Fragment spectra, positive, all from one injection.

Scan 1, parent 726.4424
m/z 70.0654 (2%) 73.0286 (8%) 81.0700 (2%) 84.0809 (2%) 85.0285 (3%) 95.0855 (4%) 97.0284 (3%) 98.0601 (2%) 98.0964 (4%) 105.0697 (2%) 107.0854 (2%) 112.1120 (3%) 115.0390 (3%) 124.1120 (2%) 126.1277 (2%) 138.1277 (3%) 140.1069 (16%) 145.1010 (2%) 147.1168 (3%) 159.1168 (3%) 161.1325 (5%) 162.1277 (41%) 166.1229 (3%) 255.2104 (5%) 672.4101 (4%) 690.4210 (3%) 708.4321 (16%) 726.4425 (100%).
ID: Ion C38H64NO12+, likely [M+H]+ of C38H63NO12; structure open. Estimated probability 0.83. Elutes at 8.3 min.
Peak formulas, by exact mass: 726.4425 = C38H64NO12+ precursor | 708.4321 = C38H62NO11+ loss of H2O | 690.4210 = C38H60NO10+ loss of 2 H2O | 672.4101 = C38H58NO9+ loss of 3 H2O | 255.2104 = C19H27+ | 166.1229 = C10H16NO+ | 162.1277 = C11H16N+ | 161.1325 = C12H17+ | 159.1168 = C12H15+ | 147.1168 = C11H15+ | 145.1010 = C11H13+ | 140.1069 = C8H14NO+ | 138.1277 = C9H16N+ | 126.1277 = C8H16N+ | 124.1120 = C8H14N+ | 115.0390 = C5H7O3+ | 112.1120 = C7H14N+ | 107.0854 = C8H11+ | 105.0697 = C8H9+ | 98.0964 = C6H12N+ | 98.0601 = C5H8NO+ | 97.0284 = C5H5O2+ | 95.0855 = C7H11+ | 85.0285 = C4H5O2+ | 84.0809 = C5H10N+ | 81.0700 = C6H9+ | 73.0286 = C3H5O2+ | 70.0654 = C4H8N+

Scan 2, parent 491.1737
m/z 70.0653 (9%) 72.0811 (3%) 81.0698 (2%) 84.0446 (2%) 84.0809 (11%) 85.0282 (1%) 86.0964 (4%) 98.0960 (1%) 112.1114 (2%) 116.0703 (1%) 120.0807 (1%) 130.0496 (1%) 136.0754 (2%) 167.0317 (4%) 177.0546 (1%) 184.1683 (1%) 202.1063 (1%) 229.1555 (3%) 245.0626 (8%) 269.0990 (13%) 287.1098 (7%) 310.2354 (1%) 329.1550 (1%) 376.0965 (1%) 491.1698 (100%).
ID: Low-mass fragments fit 130.0496 C5H8NO3+, 120.0807 C8H10N+, 116.0703 C5H10NO2+, 112.1114 C7H14N+, 86.0964 C5H12N+, 85.0282 C4H5O2+, 84.0809 C5H10N+, 84.0446 C4H6NO+, 81.0698 C6H9+, 72.0811 C4H10N+, 70.0653 C4H8N+. Possible markers: 86.0964 (leucine or isoleucine immonium), 84.0809 (lysine or pipecolate immonium), 84.0446 (glutamate or glutamine fragment). No confident formula. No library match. Elutes at 8.1 min.

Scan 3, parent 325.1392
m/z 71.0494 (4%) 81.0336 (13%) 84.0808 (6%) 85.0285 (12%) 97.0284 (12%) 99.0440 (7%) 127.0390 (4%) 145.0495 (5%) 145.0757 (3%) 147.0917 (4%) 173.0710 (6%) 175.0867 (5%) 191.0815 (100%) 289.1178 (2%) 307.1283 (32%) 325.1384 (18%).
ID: Likely Quinoxalinedione + 2Methyl +, Cc1cc2[nH]c(=O)c(=O)n(CC(O)C(O)C(O)CO)c2cc1C (C15H20N2O6, [M+H]+). Likely class: Diazanaphthalenes. Estimated probability 0.78. Elutes at 8.1 min.
Chance of each structure for C15H20N2O6 [M+H]+: Quinoxalinedione + 2Methyl +, Cc1cc2[nH]c(=O)c(=O)n(CC(O)C(O)C(O)CO)c2cc1C (0.78) | none of these (0.22)
Peak formulas, by exact mass: 325.1384 = C15H21N2O6+ precursor | 307.1283 = C15H19N2O5+ loss of H2O | 191.0815 = C10H11N2O2+ from *n1c(=O)c(=O)[nH]c2cc(C)c(C)cc21 | 175.0867 = C10H11N2O+ | 173.0710 = C10H9N2O+ | 145.0495 = C6H9O4+ | 99.0440 = C5H7O2+ | 97.0284 = C5H5O2+ | 85.0285 = C4H5O2+ | 84.0808 = C5H10N+ | 81.0336 = C5H5O+ | 71.0494 = C4H7O+

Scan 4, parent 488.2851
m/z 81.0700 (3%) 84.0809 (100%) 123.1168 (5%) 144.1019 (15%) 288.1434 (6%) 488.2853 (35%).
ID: Formula candidates: C24H42NO9+ (score 0.86, explains 100%). Assuming C24H42NO9+: fragments: 288.1434 C13H22NO6+, 123.1168 C9H15+. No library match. Elutes at 8.3 min.

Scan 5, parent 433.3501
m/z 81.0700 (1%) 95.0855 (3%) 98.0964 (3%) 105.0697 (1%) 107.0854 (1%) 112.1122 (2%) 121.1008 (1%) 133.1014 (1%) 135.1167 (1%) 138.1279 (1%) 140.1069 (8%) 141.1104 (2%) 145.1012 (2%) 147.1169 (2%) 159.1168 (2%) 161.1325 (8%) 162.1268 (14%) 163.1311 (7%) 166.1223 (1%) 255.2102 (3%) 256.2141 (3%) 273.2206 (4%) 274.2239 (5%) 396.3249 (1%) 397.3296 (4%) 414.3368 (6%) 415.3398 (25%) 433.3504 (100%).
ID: Ion formula C27H46NO3+; adduct and structure open. The selected precursor is its M+1 isotope peak. Elutes at 8.3 min.

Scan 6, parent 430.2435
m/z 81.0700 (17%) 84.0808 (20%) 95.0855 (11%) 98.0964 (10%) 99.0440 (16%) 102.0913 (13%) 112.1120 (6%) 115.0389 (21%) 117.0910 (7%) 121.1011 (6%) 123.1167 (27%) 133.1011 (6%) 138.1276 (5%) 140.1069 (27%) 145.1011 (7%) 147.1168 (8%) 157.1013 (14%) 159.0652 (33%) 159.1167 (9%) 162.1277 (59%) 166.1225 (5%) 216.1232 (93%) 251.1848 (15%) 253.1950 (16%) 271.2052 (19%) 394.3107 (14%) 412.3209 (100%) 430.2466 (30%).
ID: Ion formula C21H36NO8+; adduct and structure open. A better scan would help confirm this. Estimated probability 0.94. Elutes at 8.3 min.
Peak formulas, by exact mass: 430.2466 = C21H36NO8+ precursor | 271.2052 = C19H27O+ | 253.1950 = C19H25+ | 251.1848 = C12H27O5+ | 216.1232 = C10H18NO4+ | 166.1225 = C10H16NO+ | 162.1277 = C11H16N+ | 159.1167 = C12H15+ | 159.0652 = C7H11O4+ | 157.1013 = C12H13+ | 147.1168 = C11H15+ | 145.1011 = C11H13+ | 140.1069 = C8H14NO+ | 138.1276 = C9H16N+ | 133.1011 = C10H13+ | 123.1167 = C9H15+ | 121.1011 = C9H13+ | 117.0910 = C6H13O2+ | 115.0389 = C5H7O3+ | 112.1120 = C7H14N+ | 102.0913 = C5H12NO+ | 99.0440 = C5H7O2+ | 98.0964 = C6H12N+ | 95.0855 = C7H11+ | 84.0808 = C5H10N+ | 81.0700 = C6H9+

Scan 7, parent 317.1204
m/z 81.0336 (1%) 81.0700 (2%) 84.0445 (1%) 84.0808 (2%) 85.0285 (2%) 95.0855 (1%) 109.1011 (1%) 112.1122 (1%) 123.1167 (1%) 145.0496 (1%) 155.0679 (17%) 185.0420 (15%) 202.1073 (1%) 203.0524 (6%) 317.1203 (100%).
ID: Losses from the precursor: C6H10O5 to 155.0679. Low-mass fragments fit 123.1167 C9H15+, 109.1011 C8H13+, 95.0855 C7H11+, 85.0285 C4H5O2+, 84.0808 C5H10N+, 81.0700 C6H9+. No confident formula. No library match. Elutes at 8.2 min.

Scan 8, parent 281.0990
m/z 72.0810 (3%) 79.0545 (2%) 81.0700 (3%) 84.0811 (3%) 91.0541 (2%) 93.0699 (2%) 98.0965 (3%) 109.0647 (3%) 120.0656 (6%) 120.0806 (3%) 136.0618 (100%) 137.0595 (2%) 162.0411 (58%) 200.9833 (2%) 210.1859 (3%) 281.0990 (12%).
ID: Tentatively 3-hydroxy-2-(7H-purin-6-ylcarbamoylamino)butanoic acid, CC(O)C(NC(=O)Nc1ncnc2nc[nH]c12)C(=O)O (C10H12N6O4, [M+H]+). Estimated probability 0.65. Elutes at 8.1 min.
Chance of each structure for C10H12N6O4 [M+H]+: 3-hydroxy-2-(7H-purin-6-ylcarbamoylamino)butanoic acid, CC(O)C(NC(=O)Nc1ncnc2nc[nH]c12)C(=O)O (0.65) | none of these (0.35)
Peak formulas, by exact mass: 281.0990 = C10H13N6O4+ precursor | 162.0411 = C6H4N5O+ | 136.0618 = C5H6N5+ | 120.0656 = C4H10NO3+

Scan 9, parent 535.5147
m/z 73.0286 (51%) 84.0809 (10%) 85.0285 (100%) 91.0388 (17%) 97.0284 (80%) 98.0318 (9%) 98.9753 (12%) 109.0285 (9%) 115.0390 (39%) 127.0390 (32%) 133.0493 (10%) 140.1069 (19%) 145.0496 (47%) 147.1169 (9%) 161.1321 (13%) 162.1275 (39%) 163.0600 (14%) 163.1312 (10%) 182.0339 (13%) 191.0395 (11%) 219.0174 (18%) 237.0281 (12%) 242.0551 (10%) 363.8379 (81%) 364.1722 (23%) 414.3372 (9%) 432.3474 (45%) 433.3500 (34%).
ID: Low-mass fragments fit 162.1275 C11H16N+, 161.1321 C12H17+, 147.1169 C11H15+, 140.1069 C8H14NO+, 127.0390 C6H7O3+, 115.0390 C5H7O3+, 109.0285 C6H5O2+, 97.0284 C5H5O2+, 91.0388 C3H7O3+, 85.0285 C4H5O2+, 84.0809 C5H10N+, 73.0286 C3H5O2+. No confident formula. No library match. Elutes at 8.4 min.

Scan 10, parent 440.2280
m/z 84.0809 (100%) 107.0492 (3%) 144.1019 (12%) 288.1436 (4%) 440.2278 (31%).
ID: Low-mass fragments fit 144.1019 C7H14NO2+, 84.0809 C5H10N+. Possible markers: 84.0809 (lysine or pipecolate immonium). Formula candidates: C22H34NO8+ (score 0.87, explains 100%). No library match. Elutes at 8.1 min.

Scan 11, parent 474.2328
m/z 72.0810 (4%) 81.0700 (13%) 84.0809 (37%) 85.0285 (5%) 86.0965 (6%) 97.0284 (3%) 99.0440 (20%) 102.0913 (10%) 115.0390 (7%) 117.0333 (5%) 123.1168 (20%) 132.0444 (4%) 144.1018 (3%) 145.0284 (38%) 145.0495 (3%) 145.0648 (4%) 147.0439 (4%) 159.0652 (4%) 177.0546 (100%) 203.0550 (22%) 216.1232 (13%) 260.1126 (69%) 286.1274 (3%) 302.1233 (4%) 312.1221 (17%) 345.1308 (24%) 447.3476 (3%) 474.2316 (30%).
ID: Low-mass fragments fit 123.1168 C9H15+, 115.0390 C5H7O3+, 102.0913 C5H12NO+, 99.0440 C5H7O2+, 86.0965 C5H12N+, 84.0809 C5H10N+, 81.0700 C6H9+. Possible markers: 84.0809 (lysine or pipecolate immonium). No confident formula. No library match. Elutes at 8.2 min.

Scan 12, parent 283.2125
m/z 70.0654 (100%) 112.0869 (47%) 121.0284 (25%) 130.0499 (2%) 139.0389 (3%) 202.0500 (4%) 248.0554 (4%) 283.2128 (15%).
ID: Low-mass fragments fit 112.0869 C5H10N3+, 70.0654 C4H8N+. Possible markers: 70.0654 (proline immonium). Formula candidates: C14H27N4O2+ (score 0.18, explains 67%). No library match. Elutes at 8.2 min.

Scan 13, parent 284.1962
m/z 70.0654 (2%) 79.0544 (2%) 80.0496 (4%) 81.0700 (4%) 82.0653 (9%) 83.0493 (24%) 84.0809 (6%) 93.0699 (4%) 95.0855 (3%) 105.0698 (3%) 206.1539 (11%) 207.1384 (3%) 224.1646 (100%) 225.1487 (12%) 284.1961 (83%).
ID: Low-mass fragments fit 84.0809 C5H10N+, 83.0493 C5H7O+, 82.0653 C5H8N+. Formula candidates: C14H26N3O3+ (score 0.47, explains 100%). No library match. Elutes at 8.3 min.

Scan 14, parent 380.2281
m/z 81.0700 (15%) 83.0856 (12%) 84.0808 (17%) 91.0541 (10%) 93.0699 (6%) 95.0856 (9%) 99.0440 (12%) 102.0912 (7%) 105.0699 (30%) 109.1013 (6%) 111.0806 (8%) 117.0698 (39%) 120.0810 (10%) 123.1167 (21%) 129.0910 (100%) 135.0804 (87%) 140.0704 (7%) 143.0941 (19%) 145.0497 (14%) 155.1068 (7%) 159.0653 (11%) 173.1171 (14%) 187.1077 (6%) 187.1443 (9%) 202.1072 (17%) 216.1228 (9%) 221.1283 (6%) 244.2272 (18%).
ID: Formula candidates: C17H34NO8+ (score 0.78, explains 97%). Assuming C17H34NO8+: assigned ions: 244.2272 C14H30NO2+, 216.1228 C10H18NO4+, 202.1072 C9H16NO4+, 173.1171 C9H17O3+, 159.0653 C7H11O4+, 155.1068 C9H15O2+, 145.0497 C6H9O4+, 135.0804 C9H11O+, 129.0910 C7H13O2+, 123.1167 C9H15+, 117.0698 C9H9+, 111.0806 C7H11O+, 109.1013 C8H13+, 105.0699 C8H9+, 99.0440 C5H7O2+, 95.0856 C7H11+, 93.0699 C7H9+, 91.0541 C7H7+, 83.0856 C6H11+, 81.0700 C6H9+. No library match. Elutes at 8.2 min.

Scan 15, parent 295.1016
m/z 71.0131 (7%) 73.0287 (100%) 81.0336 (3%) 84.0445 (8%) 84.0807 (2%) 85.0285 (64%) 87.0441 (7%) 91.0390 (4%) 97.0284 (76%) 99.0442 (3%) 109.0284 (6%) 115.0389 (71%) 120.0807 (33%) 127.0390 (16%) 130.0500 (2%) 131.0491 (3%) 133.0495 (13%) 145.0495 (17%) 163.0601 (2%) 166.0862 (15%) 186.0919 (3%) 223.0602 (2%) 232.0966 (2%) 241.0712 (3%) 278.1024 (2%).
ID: Losses from the precursor: C6H10O5 to 133.0495, C6H12O6 to 115.0389. Formula candidates: C11H19O9+ (score 0.71, explains 80%). The first would be C11H18O9 as [M+H]+. Assuming C11H19O9+: assigned ions: 145.0495 C6H9O4+, 133.0495 C5H9O4+, 127.0390 C6H7O3+, 115.0389 C5H7O3+, 109.0284 C6H5O2+, 97.0284 C5H5O2+, 87.0441 C4H7O2+, 85.0285 C4H5O2+, 73.0287 C3H5O2+, 71.0131 C3H3O2+. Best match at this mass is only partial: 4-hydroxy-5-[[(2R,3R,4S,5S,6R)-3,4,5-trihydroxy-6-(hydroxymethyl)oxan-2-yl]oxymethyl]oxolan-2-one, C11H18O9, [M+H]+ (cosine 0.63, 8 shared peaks). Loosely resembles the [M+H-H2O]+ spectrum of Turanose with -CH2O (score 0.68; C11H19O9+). Elutes at 8.2 min.

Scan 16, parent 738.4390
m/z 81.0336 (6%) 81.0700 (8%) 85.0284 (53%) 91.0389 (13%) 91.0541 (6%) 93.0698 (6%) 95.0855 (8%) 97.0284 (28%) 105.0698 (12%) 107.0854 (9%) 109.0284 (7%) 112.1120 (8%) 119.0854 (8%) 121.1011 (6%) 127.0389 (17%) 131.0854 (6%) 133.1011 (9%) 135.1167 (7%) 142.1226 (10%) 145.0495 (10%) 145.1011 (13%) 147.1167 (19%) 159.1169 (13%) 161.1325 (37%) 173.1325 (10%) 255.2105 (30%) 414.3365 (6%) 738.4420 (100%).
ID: Ion C39H64NO12+, likely [M+H]+ of C39H63NO12; structure open. Estimated probability 0.77. Elutes at 8.4 min.
Peak formulas, by exact mass: 738.4420 = C39H64NO12+ precursor | 414.3365 = C27H44NO2+ | 255.2105 = C19H27+ | 173.1325 = C13H17+ | 161.1325 = C12H17+ | 159.1169 = C12H15+ | 147.1167 = C11H15+ | 145.1011 = C11H13+ | 145.0495 = C6H9O4+ | 142.1226 = C8H16NO+ | 135.1167 = C10H15+ | 133.1011 = C10H13+ | 131.0854 = C10H11+ | 127.0389 = C6H7O3+ | 121.1011 = C9H13+ | 119.0854 = C9H11+ | 112.1120 = C7H14N+ | 109.0284 = C6H5O2+ | 107.0854 = C8H11+ | 105.0698 = C8H9+ | 97.0284 = C5H5O2+ | 95.0855 = C7H11+ | 93.0698 = C7H9+ | 91.0541 = C7H7+ | 91.0389 = C3H7O3+ | 85.0284 = C4H5O2+ | 81.0700 = C6H9+ | 81.0336 = C5H5O+

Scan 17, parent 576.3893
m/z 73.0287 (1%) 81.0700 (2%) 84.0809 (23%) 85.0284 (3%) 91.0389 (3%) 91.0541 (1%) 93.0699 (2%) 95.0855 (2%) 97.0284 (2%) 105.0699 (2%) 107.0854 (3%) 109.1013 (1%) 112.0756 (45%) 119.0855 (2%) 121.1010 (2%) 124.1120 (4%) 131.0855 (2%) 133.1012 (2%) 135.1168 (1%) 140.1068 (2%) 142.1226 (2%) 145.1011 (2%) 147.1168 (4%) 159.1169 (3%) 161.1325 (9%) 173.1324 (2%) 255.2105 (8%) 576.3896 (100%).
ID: Ion formula probably C33H54NO7+. Estimated probability 0.76. Elutes at 8.2 min.
Peak formulas, by exact mass: 576.3896 = C33H54NO7+ precursor | 255.2105 = C19H27+ | 173.1324 = C13H17+ | 161.1325 = C12H17+ | 159.1169 = C12H15+ | 147.1168 = C11H15+ | 145.1011 = C11H13+ | 140.1068 = C8H14NO+ | 131.0855 = C10H11+ | 124.1120 = C8H14N+ | 121.1010 = C9H13+ | 112.0756 = C6H10NO+ | 107.0854 = C8H11+ | 105.0699 = C8H9+ | 97.0284 = C5H5O2+ | 91.0389 = C3H7O3+ | 85.0284 = C4H5O2+ | 84.0809 = C5H10N+ | 81.0700 = C6H9+

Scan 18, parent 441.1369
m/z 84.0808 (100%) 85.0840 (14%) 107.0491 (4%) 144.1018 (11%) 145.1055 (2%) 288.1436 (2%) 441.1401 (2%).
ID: Low-mass fragments fit 144.1018 C7H14NO2+, 84.0808 C5H10N+. Possible markers: 84.0808 (lysine or pipecolate immonium). No confident formula. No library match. Elutes at 8.1 min.

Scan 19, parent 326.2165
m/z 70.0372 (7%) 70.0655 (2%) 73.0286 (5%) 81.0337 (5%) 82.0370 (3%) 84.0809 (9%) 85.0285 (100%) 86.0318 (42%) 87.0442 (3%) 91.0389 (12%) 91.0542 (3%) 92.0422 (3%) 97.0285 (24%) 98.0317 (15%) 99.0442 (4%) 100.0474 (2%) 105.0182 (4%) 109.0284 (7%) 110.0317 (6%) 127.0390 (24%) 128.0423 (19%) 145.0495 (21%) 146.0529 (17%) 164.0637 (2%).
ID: Low-mass fragments fit 109.0284 C6H5O2+, 97.0285 C5H5O2+, 91.0389 C3H7O3+, 85.0285 C4H5O2+, 84.0809 C5H10N+. No confident formula. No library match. Elutes at 8.3 min.

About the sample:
Species: Solanum lycopersicum
Instrument: Q Exactive
Sample: time: 48h; extract: methanol-water (1:1); method: Scherzo column, positive ESI, Q Exactive; material: Seedling
Project: Tomato Endophyte Positive Mode
